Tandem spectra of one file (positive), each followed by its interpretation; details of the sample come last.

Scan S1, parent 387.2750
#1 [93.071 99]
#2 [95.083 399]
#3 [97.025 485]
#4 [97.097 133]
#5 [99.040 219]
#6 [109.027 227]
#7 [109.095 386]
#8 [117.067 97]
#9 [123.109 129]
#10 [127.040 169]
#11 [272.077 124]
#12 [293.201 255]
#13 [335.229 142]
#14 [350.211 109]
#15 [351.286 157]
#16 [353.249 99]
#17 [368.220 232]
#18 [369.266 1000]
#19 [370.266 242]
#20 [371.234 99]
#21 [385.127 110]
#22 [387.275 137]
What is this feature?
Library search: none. Formula: undetermined. Retention 20.1 min.

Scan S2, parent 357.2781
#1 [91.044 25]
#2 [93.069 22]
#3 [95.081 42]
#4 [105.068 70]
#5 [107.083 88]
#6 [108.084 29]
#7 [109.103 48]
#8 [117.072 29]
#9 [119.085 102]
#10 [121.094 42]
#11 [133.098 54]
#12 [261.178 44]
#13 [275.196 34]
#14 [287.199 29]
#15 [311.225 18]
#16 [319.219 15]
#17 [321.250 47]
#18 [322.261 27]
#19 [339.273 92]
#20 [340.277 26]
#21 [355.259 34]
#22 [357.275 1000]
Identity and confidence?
Tentative composition C24H37O2+. This scan alone may not settle the call. Retention 18.2 min.

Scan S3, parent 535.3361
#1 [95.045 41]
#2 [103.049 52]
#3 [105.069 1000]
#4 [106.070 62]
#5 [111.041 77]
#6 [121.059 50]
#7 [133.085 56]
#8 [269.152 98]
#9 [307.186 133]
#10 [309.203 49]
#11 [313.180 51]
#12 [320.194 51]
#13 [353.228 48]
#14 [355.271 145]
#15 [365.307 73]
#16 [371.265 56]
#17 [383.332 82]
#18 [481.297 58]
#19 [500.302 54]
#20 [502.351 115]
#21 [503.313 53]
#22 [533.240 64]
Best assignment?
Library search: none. Formula: undetermined. Neutral losses: C6H12O6 to 355.271. Low-mass fragments fit 105.069 C8H9+, 103.049 C3H7N2O2+. Retention 19.2 min.

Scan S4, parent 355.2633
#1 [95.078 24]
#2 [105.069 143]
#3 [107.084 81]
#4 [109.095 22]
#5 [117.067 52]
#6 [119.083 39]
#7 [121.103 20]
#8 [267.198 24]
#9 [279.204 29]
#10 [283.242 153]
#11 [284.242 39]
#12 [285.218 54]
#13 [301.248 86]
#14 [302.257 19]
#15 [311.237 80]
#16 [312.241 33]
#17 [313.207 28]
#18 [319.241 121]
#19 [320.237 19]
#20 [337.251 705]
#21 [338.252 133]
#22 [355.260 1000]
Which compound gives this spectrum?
Tentative composition C24H35O2+. May be an in-source fragment. Retention 20.6 min.
Peaks:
  105.069: C8H9+
  107.084: C8H11+
  311.237: C22H31O+
  319.241: C24H31+
  337.251: C24H33O+
  355.260: C24H35O2+ (precursor)

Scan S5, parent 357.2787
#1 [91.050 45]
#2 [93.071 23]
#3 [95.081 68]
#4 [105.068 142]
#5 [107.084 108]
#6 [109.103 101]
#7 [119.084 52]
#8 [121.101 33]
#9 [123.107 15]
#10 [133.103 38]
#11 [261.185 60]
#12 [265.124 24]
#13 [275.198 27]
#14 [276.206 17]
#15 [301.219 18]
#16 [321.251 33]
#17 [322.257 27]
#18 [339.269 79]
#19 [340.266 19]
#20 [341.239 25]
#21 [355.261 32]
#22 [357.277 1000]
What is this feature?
Tentative composition C24H37O2+. Retention 18.3 min.

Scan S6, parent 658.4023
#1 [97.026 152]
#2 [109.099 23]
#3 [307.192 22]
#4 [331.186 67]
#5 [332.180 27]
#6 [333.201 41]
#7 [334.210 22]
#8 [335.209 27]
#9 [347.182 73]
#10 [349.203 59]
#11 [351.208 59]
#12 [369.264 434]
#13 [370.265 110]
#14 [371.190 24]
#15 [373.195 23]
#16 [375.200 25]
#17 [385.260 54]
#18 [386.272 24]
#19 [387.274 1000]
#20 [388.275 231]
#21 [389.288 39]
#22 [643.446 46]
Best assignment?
Tentative composition C30H60NO14+. Retention 18.9 min.
Peaks:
  347.182: C20H27O5+
  351.208: C27H27+
  387.274: C21H39O6+

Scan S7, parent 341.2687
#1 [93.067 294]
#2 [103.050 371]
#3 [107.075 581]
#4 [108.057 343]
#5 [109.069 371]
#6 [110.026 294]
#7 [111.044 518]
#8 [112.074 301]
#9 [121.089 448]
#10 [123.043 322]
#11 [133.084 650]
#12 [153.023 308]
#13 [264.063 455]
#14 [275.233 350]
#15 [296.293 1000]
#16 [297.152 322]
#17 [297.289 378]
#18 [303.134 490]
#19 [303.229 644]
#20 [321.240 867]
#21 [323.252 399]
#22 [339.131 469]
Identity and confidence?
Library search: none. Formula: undetermined. Low-mass fragments fit 111.044 C6H7O2+, 103.050 C3H7N2O2+. Retention 20.3 min.

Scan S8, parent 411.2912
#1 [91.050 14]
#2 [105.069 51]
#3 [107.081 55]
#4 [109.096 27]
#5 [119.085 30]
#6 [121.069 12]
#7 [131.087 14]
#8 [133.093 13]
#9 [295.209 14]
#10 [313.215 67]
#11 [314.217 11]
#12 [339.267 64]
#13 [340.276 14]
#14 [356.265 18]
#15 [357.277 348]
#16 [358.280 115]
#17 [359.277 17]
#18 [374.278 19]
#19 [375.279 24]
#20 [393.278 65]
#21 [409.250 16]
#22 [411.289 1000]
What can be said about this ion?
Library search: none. Formula: undetermined. Neutral losses: H2O to 393.278. Low-mass fragments fit 119.085 C9H11+, 107.081 C3H11N2O2+, 105.069 C8H9+. Retention 18.3 min.

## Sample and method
Organism or sample type: Microbacteriaceae
Instrument: micrOTOF-Q II
Setting: marine, Antarctica
Method: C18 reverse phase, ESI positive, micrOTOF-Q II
Insecticidal activity class: C
Material: bacterial culture extract
Medium: A1 liquid medium
Extract: ethyl acetate
Dataset: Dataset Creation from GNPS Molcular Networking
Keywords: Marine, Bacteria
Accession: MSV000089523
